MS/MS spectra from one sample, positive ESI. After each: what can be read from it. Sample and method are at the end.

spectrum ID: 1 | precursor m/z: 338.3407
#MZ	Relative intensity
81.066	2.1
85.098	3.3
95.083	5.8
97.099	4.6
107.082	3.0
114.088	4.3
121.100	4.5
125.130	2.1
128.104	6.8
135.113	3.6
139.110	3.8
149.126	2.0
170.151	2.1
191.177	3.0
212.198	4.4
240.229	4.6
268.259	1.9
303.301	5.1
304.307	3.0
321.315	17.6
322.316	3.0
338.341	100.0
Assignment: Ion formula C22H44NO+; adduct and structure open. RT 8.3 min.

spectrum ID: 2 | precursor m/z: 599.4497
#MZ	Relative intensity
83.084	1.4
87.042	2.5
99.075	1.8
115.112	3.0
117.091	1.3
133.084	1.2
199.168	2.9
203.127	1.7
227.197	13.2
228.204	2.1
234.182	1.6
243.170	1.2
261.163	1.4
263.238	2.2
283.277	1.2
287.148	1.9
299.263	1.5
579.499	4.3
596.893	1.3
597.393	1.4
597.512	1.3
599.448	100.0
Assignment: Best ion formula, uncertain: C32H64NaO8+. This scan alone may not settle the call. RT 8.6 min.

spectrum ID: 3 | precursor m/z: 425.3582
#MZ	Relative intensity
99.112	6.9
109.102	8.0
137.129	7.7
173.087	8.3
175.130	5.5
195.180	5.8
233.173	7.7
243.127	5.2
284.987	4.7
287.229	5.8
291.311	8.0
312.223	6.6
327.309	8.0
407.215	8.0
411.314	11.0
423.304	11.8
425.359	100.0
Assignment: Best ion formula, uncertain: C24H50NaO4+. This ion alone may not settle the call. RT 8.5 min.

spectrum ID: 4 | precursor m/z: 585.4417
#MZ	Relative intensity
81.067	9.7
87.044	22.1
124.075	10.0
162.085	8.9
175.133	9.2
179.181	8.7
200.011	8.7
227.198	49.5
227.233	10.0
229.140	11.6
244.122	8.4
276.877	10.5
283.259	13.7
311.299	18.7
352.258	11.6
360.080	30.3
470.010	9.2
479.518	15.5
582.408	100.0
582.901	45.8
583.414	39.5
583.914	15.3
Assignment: Small ions: 87.044 C4H7O2+. RT 8.5 min.

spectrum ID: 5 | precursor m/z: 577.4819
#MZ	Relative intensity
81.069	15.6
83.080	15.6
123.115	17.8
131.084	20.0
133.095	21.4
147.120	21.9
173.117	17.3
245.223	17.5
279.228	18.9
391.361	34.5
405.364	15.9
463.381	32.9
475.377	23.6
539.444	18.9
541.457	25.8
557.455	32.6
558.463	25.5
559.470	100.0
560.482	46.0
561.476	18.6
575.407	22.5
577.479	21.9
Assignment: Ion formula C36H65O5+; adduct and structure open. RT 8.5 min.

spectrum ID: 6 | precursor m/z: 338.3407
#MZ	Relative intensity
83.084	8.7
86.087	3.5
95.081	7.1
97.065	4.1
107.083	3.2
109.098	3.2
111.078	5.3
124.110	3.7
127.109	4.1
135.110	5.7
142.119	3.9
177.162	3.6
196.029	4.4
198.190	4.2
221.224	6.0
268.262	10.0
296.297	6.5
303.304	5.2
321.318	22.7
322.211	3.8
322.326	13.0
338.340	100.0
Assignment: Ion formula C22H44NO+; adduct and structure open. RT 8.3 min.

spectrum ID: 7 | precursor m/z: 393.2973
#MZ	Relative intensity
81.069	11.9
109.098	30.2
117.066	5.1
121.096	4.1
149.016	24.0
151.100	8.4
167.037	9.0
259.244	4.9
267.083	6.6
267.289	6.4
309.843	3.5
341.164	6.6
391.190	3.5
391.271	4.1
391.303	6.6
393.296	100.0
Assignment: Best ion formula, uncertain: C22H42NaO4+. RT 8.3 min.

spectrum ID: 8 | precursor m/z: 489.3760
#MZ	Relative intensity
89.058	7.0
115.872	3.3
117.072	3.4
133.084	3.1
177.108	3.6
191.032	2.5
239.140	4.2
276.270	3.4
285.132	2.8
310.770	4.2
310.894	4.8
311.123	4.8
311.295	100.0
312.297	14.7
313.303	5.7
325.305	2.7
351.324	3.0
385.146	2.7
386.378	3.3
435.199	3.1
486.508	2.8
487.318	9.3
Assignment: Ion formula C27H53O7+; adduct and structure open. This scan alone may not settle the call. Estimated probability 0.96. RT 8.5 min.
Peaks: m/z 311.295 C20H39O2+

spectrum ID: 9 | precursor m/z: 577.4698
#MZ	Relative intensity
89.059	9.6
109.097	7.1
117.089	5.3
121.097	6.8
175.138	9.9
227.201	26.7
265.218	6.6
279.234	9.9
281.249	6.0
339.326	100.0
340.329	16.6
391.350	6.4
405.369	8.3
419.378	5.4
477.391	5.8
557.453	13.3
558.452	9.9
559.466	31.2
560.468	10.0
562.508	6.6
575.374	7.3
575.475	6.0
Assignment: Best ion formula, uncertain: C32H65O8+. This scan alone may not settle the call. Estimated probability 0.74. RT 8.7 min.
Peaks: m/z 477.391 C30H53O4+ | m/z 339.326 C22H43O2+ | m/z 227.201 C14H27O2+

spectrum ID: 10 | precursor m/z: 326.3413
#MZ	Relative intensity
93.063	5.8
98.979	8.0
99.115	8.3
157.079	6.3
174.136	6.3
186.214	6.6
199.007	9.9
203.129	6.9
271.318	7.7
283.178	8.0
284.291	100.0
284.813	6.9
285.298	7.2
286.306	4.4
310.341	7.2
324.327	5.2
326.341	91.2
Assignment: Best ion formula, uncertain: C21H44NO+. RT 8.4 min.

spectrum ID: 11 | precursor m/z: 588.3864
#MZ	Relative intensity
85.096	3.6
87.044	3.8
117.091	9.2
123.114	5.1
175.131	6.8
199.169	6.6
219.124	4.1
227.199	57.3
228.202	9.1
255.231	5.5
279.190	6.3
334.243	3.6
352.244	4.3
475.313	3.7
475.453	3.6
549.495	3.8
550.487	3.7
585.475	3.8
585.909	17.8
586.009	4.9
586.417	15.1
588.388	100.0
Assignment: Small ions: 117.091 C6H13O2+, 87.044 C4H7O2+. RT 8.6 min.

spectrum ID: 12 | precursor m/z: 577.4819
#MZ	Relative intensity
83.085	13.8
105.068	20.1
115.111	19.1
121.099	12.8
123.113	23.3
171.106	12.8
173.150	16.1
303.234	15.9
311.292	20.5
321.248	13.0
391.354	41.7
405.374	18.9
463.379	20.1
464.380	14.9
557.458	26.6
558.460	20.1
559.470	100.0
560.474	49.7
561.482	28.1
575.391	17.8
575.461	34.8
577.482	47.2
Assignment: Ion formula C36H65O5+; adduct and structure open. This scan alone may not settle the call. RT 8.5 min.

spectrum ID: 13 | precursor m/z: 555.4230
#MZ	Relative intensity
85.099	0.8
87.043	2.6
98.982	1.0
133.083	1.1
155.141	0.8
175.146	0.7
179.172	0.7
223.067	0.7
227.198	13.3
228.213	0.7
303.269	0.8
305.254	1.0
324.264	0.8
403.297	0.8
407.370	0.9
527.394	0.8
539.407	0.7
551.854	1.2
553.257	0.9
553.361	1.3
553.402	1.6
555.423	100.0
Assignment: Ion formula C30H60NaO7+; adduct and structure open. This scan alone may not settle the call. RT 8.7 min.

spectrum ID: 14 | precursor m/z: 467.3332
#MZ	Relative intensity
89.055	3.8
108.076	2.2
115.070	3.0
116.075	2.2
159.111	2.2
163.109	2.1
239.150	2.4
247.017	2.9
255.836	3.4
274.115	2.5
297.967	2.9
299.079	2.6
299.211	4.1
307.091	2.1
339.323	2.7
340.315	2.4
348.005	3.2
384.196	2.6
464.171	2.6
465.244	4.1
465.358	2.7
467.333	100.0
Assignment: Best ion formula, uncertain: C27H47O6+. This scan alone may not settle the call. RT 8.5 min.

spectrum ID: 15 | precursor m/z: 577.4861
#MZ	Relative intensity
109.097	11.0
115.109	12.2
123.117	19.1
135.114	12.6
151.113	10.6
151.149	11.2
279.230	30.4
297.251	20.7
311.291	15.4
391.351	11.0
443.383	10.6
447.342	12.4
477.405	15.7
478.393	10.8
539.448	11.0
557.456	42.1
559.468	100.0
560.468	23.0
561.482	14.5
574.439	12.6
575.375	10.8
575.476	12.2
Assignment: Best ion formula, uncertain: C36H65O5+. This scan alone may not settle the call. RT 8.6 min.

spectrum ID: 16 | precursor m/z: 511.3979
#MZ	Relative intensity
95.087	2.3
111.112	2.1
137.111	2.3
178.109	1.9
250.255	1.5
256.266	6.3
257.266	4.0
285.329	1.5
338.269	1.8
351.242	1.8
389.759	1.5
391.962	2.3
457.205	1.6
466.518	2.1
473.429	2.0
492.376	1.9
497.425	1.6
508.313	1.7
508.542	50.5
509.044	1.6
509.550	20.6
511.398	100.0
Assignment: Best ion formula, uncertain: C28H56NaO6+. This scan alone may not settle the call. RT 8.7 min.

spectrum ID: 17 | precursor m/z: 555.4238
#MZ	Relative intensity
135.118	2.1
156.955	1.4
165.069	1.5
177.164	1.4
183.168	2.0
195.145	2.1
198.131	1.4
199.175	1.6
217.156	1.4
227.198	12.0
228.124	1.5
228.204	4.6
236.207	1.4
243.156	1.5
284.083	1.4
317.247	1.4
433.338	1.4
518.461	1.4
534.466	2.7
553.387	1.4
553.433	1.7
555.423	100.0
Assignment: Ion formula C30H60NaO7+; adduct and structure open. This scan alone may not settle the call. RT 8.7 min.

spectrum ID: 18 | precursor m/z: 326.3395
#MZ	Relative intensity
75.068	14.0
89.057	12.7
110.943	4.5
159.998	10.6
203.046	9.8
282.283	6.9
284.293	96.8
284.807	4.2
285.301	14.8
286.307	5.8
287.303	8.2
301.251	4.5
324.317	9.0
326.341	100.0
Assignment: Ion formula C21H44NO+; adduct and structure open. This scan alone may not settle the call. Estimated probability 0.95. RT 8.4 min.
Chance of each structure for C21H43NO [M+H]+: N-propyloctadecanamide, CCCCCCCCCCCCCCCCCC(=O)NCCC 0.14 | not listed 0.86
Peaks: m/z 326.341 C21H44NO+ precursor | m/z 284.293 C18H38NO+ loss of C3H6

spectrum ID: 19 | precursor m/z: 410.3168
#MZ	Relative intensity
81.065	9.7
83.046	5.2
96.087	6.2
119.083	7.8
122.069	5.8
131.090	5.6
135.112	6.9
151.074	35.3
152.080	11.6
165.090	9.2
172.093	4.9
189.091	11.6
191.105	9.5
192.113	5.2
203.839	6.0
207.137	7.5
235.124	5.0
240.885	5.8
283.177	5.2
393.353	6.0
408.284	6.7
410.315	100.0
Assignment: Small ions: 135.112 C5H15N2O2+. RT 8.5 min.

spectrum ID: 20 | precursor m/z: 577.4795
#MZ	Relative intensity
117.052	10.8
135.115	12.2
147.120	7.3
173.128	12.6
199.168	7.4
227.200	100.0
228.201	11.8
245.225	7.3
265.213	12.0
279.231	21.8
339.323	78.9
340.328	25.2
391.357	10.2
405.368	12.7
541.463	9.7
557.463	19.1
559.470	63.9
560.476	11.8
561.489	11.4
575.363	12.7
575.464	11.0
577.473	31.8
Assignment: Best ion formula, uncertain: C36H65O5+. This scan alone may not settle the call. Estimated probability 0.79. RT 8.6 min.
Peaks: m/z 559.470 C36H63O4+ loss of H2O | m/z 541.463 C36H61O3+ loss of 2 H2O | m/z 391.357 C26H47O2+ | m/z 339.323 C22H43O2+ | m/z 279.231 C18H31O2+ | m/z 245.225 C18H29+ | m/z 227.200 C14H27O2+ | m/z 199.168 C12H23O2+

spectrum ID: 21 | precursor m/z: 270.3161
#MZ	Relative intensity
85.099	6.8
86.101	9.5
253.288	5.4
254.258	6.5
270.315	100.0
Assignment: Ion formula C18H40N+; adduct and structure open. RT 8.4 min.

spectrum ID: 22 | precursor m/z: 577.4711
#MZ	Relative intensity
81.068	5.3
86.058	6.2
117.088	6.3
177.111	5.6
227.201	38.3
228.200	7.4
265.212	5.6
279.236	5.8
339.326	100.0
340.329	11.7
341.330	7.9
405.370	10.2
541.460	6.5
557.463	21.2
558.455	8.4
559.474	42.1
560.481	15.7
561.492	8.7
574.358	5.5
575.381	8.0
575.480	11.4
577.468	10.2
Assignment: Best ion formula, uncertain: C32H65O8+. This scan alone may not settle the call. Estimated probability 0.76. RT 8.6 min.
Peaks: m/z 577.468 C32H65O8+ precursor | m/z 339.326 C22H43O2+ | m/z 227.201 C14H27O2+

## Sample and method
Organism or sample type: Homo sapiens
MS platform: maXis
Study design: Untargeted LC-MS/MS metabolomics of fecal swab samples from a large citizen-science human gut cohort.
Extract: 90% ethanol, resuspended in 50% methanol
Clinical group: unhealthy (not otherwise specified)
Material: feces
Data set: AmericanGut3K dataset
MassIVE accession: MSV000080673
